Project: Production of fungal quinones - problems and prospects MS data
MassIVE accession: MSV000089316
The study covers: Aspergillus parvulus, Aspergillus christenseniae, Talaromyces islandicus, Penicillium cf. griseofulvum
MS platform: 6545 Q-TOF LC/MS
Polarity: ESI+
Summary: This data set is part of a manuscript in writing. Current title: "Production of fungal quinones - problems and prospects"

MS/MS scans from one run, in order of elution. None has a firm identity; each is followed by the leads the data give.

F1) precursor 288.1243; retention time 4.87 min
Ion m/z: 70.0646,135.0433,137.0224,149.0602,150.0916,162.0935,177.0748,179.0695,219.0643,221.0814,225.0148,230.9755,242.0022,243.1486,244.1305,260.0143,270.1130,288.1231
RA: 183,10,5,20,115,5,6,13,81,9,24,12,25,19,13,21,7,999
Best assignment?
Ion formula probably C16H18NO4+. (p = 0.84).
Peak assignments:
- 70.0646: C4H8N+
- 135.0433: C8H7O2+
- 149.0602: C9H9O2+
- 150.0916: C9H12NO+
- 179.0695: C10H11O3+
- 219.0643: C12H11O4+ loss of C4H7N
- 288.1231: precursor

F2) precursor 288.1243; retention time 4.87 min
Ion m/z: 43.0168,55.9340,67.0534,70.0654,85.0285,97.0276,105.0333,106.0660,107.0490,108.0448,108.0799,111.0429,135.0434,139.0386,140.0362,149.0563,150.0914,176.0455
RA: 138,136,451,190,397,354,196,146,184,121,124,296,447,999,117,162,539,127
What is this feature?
C16H18NO4+; most likely C16H17NO4 as [M+H]+. No structure assigned. (p = 0.77).
Peak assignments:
- 43.0168: C2H3O+
- 67.0534: C5H7+
- 70.0654: C4H8N+
- 85.0285: C4H5O2+
- 97.0276: C5H5O2+
- 105.0333: C7H5O+
- 107.0490: C7H7O+
- 108.0448: C6H6NO+
- 108.0799: C7H10N+
- 111.0429: C6H7O2+
- 135.0434: C8H7O2+
- 139.0386: C7H7O3+
- 150.0914: C9H12NO+
- 176.0455: C10H8O3+•

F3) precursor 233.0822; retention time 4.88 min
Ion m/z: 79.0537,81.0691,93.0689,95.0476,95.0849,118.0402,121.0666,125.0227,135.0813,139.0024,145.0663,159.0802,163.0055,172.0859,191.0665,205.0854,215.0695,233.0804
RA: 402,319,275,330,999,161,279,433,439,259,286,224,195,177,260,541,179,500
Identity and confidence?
Ion formula C13H13O4+; adduct and structure open. (p = 0.99).
Peak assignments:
- 79.0537: C6H7+
- 81.0691: C6H9+
- 93.0689: C7H9+
- 118.0402: C8H6O+•
- 125.0227: C6H5O3+
- 159.0802: C11H11O+ loss of C2H2O3
- 205.0854: C12H13O3+ loss of CO
- 215.0695: C13H11O3+ loss of H2O
- 233.0804: precursor

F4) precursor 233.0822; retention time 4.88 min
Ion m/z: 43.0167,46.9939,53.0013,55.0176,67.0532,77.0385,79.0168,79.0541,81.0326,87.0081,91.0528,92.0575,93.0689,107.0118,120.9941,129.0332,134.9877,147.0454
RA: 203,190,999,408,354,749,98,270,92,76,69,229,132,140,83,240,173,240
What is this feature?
Ion formula probably C13H13O4+. (p = 0.81).
Peak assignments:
- 43.0167: C2H3O+
- 53.0013: C3HO+
- 55.0176: C3H3O+
- 67.0532: C5H7+
- 77.0385: C6H5+
- 79.0168: C5H3O+
- 79.0541: C6H7+
- 81.0326: C5H5O+
- 87.0081: C3H3O3+
- 93.0689: C7H9+
- 129.0332: C9H5O+

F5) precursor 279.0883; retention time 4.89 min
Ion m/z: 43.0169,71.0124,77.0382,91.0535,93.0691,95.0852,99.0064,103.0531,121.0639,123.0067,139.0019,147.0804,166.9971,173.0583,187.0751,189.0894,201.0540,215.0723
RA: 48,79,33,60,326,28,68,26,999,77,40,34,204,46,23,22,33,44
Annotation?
C14H15O6+; most likely C14H14O6 as [M+H]+. No structure assigned. (p = 0.84).
Peak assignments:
- 43.0169: C2H3O+
- 71.0124: C3H3O2+
- 91.0535: C7H7+
- 93.0691: C7H9+
- 99.0064: C4H3O3+
- 121.0639: C8H9O+
- 173.0583: C11H9O2+

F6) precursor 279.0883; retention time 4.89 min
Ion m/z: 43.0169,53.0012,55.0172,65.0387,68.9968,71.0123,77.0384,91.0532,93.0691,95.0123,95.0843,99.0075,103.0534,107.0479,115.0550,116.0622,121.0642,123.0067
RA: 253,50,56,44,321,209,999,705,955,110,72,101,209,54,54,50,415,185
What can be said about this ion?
C14H15O6+; most likely C14H14O6 as [M+H]+. No structure assigned. (p = 0.78).
Peak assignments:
- 43.0169: C2H3O+
- 53.0012: C3HO+
- 55.0172: C3H3O+
- 65.0387: C5H5+
- 68.9968: C3HO2+
- 71.0123: C3H3O2+
- 77.0384: C6H5+
- 91.0532: C7H7+
- 93.0691: C7H9+
- 95.0123: C5H3O2+
- 95.0843: C7H11+
- 99.0075: C4H3O3+
- 103.0534: C8H7+
- 107.0479: C7H7O+
- 121.0642: C8H9O+

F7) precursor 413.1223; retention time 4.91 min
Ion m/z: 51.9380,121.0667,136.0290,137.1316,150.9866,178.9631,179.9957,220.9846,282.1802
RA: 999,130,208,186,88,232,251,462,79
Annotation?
Ion formula probably C20H22NaO8+. A better scan would help confirm this. Some main peaks are unassigned, so the spectrum may be mixed.

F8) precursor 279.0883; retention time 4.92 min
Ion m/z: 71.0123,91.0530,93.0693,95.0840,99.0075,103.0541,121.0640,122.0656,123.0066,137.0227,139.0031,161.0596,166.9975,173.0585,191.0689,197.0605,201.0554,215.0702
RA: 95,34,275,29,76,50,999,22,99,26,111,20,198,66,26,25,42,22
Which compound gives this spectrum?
C14H15O6+; most likely C14H14O6 as [M+H]+. No structure assigned. (p = 0.83).
Peak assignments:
- 71.0123: C3H3O2+
- 93.0693: C7H9+
- 99.0075: C4H3O3+
- 103.0541: C8H7+
- 121.0640: C8H9O+
- 173.0585: C11H9O2+

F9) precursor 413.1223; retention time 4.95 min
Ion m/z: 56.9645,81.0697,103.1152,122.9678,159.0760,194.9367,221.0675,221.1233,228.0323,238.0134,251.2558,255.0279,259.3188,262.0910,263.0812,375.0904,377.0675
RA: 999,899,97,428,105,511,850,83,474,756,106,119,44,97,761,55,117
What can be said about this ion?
Ion formula probably C20H22NaO8+. A better scan would help confirm this. Some main peaks are unassigned, so the spectrum may be mixed.

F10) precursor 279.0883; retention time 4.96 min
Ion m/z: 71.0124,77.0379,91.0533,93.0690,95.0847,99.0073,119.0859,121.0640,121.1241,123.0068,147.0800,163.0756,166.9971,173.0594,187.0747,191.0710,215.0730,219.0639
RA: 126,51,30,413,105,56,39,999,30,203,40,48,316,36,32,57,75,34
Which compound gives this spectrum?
C14H15O6+; most likely C14H14O6 as [M+H]+. No structure assigned. (p = 0.83).
Peak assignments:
- 71.0124: C3H3O2+
- 77.0379: C6H5+
- 93.0690: C7H9+
- 95.0847: C7H11+
- 99.0073: C4H3O3+
- 121.0640: C8H9O+
- 147.0800: C10H11O+
- 163.0756: C10H11O2+

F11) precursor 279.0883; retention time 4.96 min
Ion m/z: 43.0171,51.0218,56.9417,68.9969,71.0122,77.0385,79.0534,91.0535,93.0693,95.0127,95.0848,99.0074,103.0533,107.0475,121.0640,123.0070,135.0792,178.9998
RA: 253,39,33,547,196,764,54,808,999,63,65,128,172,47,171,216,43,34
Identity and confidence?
C14H15O6+; most likely C14H14O6 as [M+H]+. No structure assigned. (p = 0.77).
Peak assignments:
- 43.0171: C2H3O+
- 68.9969: C3HO2+
- 71.0122: C3H3O2+
- 77.0385: C6H5+
- 79.0534: C6H7+
- 91.0535: C7H7+
- 93.0693: C7H9+
- 95.0127: C5H3O2+
- 95.0848: C7H11+
- 99.0074: C4H3O3+
- 103.0533: C8H7+
- 121.0640: C8H9O+
- 135.0792: C9H11O+

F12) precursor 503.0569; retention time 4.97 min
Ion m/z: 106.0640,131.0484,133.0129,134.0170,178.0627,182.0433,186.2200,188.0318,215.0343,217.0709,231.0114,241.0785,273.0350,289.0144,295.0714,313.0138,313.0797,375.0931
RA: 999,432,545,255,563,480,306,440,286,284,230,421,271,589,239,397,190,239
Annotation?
Ion formula probably C20H20N2NaO8S2+. Another ion of the same compound would help confirm this. (p = 0.66).
Peak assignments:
- 106.0640: C7H8N+
- 131.0484: C9H7O+
- 178.0627: C11H9NNa+
- 182.0433: C8H8NO4+
- 375.0931: C19H16N2NaO5+

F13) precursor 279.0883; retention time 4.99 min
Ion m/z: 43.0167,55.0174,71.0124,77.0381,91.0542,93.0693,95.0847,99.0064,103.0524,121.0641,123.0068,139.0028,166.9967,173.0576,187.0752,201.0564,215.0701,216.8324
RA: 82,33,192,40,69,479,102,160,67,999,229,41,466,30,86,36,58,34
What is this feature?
C14H15O6+; most likely C14H14O6 as [M+H]+. No structure assigned. (p = 0.83).
Peak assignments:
- 43.0167: C2H3O+
- 71.0124: C3H3O2+
- 77.0381: C6H5+
- 91.0542: C7H7+
- 93.0693: C7H9+
- 95.0847: C7H11+
- 99.0064: C4H3O3+
- 121.0641: C8H9O+
- 187.0752: C12H11O2+ loss of C2H4O4
- 215.0701: C13H11O3+ loss of CH2O2 + H2O

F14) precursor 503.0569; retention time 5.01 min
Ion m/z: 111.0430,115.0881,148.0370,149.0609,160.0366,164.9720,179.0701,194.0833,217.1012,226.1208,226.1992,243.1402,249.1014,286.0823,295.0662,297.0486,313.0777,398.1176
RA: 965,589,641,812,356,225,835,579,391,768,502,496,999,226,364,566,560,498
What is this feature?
C20H20N2NaO8S2+; most likely C20H20N2O8S2 as [M+Na]+. No structure assigned. Another ion of the same compound would help confirm this. (p = 0.86).
Peak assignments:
- 111.0430: C6H7O2+
- 160.0366: C7H7NNaO2+
- 164.9720: C4H2N2NaO2S+
- 179.0701: C10H11O3+
- 226.1208: C15H16NO+
- 286.0823: C17H13NNaO2+

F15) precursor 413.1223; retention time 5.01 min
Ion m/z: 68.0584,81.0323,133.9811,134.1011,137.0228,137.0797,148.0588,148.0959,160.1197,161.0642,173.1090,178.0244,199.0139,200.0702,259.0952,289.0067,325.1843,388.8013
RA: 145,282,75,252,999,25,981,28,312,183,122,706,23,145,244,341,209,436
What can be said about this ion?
Ion formula probably C20H22NaO8+. A better scan would help confirm this.

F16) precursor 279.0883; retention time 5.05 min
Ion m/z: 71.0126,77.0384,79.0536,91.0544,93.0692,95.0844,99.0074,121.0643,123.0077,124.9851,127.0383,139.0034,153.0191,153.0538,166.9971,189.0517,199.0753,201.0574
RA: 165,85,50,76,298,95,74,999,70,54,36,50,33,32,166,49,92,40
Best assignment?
C14H15O6+; most likely C14H14O6 as [M+H]+. No structure assigned. (p = 0.81).
Peak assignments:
- 71.0126: C3H3O2+
- 77.0384: C6H5+
- 79.0536: C6H7+
- 91.0544: C7H7+
- 93.0692: C7H9+
- 95.0844: C7H11+
- 99.0074: C4H3O3+
- 121.0643: C8H9O+
- 199.0753: C13H11O2+ loss of CH4O4

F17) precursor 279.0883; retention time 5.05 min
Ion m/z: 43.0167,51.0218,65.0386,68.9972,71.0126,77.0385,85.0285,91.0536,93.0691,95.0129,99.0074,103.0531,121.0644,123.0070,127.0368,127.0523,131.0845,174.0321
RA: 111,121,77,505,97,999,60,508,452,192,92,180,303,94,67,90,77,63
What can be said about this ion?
C14H15O6+; most likely C14H14O6 as [M+H]+. No structure assigned. (p = 0.76).
Peak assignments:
- 43.0167: C2H3O+
- 65.0386: C5H5+
- 68.9972: C3HO2+
- 71.0126: C3H3O2+
- 77.0385: C6H5+
- 85.0285: C4H5O2+
- 91.0536: C7H7+
- 93.0691: C7H9+
- 95.0129: C5H3O2+
- 99.0074: C4H3O3+
- 103.0531: C8H7+
- 121.0644: C8H9O+
- 131.0845: C10H11+

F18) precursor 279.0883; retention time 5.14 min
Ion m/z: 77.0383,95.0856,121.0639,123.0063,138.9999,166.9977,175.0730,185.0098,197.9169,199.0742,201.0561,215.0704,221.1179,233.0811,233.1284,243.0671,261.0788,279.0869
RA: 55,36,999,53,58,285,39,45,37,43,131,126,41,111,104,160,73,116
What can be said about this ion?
C14H15O6+; most likely C14H14O6 as [M+H]+. No structure assigned. A better scan would help confirm this. (p = 0.78).
Peak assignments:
- 77.0383: C6H5+
- 121.0639: C8H9O+
- 199.0742: C13H11O2+ loss of CH4O4
- 215.0704: C13H11O3+ loss of CH2O2 + H2O
- 233.0811: C13H13O4+ loss of CH2O2
- 279.0869: precursor

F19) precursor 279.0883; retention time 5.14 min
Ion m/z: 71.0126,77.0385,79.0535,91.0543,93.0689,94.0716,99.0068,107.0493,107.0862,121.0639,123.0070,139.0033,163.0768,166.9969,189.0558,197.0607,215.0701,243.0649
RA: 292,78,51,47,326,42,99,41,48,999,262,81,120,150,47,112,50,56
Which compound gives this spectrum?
C14H15O6+; most likely C14H14O6 as [M+H]+. No structure assigned. (p = 0.82).
Peak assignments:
- 71.0126: C3H3O2+
- 77.0385: C6H5+
- 79.0535: C6H7+
- 91.0543: C7H7+
- 93.0689: C7H9+
- 99.0068: C4H3O3+
- 107.0493: C7H7O+
- 121.0639: C8H9O+
- 215.0701: C13H11O3+ loss of CH2O2 + H2O
- 243.0649: C14H11O4+ loss of 2 H2O

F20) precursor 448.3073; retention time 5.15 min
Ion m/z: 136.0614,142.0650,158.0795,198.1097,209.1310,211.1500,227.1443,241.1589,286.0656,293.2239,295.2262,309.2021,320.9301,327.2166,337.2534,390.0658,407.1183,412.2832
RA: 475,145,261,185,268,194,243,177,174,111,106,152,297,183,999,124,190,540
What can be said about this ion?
C26H42NO5+; most likely C26H41NO5 as [M+H]+. No structure assigned.

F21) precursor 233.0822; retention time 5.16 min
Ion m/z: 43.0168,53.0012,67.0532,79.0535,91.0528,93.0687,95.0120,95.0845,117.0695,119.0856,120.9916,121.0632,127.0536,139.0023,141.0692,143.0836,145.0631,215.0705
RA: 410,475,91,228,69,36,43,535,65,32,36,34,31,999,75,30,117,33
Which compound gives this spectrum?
Ion formula probably C13H13O4+. (p = 0.88).
Peak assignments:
- 43.0168: C2H3O+
- 53.0012: C3HO+
- 67.0532: C5H7+
- 79.0535: C6H7+
- 95.0120: C5H3O2+
- 117.0695: C9H9+
- 141.0692: C11H9+ loss of C2H4O4

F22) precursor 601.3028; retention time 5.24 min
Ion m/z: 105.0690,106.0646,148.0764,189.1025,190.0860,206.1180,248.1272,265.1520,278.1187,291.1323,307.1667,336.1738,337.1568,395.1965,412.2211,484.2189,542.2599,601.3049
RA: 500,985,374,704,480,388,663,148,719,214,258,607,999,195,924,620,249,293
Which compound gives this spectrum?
Small ions: 106.0646 C7H8N+, 105.0690 C8H9+.

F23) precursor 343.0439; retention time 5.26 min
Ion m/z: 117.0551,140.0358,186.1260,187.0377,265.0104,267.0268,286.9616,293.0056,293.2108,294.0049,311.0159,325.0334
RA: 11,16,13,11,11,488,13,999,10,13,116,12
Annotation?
C15H12NaO8+; most likely C15H12O8 as [M+Na]+. No structure assigned. (p = 0.78).
Peak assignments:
- 311.0159: C14H8NaO7+ loss of CH4O

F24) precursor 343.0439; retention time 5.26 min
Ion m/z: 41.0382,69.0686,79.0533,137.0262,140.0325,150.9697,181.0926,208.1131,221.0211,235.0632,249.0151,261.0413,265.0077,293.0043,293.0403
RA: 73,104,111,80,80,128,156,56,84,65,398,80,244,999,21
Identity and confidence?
C15H12NaO8+; most likely C15H12O8 as [M+Na]+. No structure assigned. (p = 0.75).
Peak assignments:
- 41.0382: C3H5+
- 79.0533: C6H7+
Structure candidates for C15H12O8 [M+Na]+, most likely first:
- Dihydromyricetin, O=C1c2c(O)cc(O)cc2OC(c2cc(O)c(O)c(O)c2)C1O, p=9%
- O=C1c2c(O)cc(O)c(O)c2OC(c2ccc(O)c(O)c2)C1O, p=4%
- other, p=87%

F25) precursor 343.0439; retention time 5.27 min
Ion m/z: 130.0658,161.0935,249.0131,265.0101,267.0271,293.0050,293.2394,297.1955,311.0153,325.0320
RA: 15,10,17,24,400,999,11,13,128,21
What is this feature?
C15H12NaO8+; most likely C15H12O8 as [M+Na]+. No structure assigned. (p = 0.78).
Peak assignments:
- 311.0153: C14H8NaO7+ loss of CH4O
